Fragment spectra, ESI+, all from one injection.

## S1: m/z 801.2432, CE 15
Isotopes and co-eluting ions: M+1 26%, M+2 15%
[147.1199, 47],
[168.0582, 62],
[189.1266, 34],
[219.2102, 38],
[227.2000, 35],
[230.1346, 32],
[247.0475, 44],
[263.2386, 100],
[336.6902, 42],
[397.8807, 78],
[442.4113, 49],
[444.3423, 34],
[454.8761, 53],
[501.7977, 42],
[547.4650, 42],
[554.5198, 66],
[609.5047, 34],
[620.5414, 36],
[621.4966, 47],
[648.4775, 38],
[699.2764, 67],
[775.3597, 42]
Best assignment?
Formula: undetermined. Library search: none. RT 17.6 min.

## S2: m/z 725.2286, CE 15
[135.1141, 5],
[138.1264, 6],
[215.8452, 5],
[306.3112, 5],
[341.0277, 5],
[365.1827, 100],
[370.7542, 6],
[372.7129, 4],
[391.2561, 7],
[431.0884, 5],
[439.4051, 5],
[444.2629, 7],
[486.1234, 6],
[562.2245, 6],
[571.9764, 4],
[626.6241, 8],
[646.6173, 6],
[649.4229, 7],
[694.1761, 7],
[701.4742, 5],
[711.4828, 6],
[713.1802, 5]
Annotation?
Formula: undetermined. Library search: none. The spectrum may be mixed. RT 22.1 min.

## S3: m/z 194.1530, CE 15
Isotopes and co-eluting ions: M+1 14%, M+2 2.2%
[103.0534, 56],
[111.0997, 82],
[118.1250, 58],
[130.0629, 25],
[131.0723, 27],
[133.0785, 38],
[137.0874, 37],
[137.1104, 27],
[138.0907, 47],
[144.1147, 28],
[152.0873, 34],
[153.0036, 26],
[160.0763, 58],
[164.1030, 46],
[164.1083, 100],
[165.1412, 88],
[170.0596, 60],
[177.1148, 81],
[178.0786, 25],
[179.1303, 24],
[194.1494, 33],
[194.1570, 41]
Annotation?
Tentative composition C12H20NO+. Some main peaks are unassigned, so the spectrum may be mixed. RT 23.8 min.

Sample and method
MS platform: Waters SYNAPT G2-S
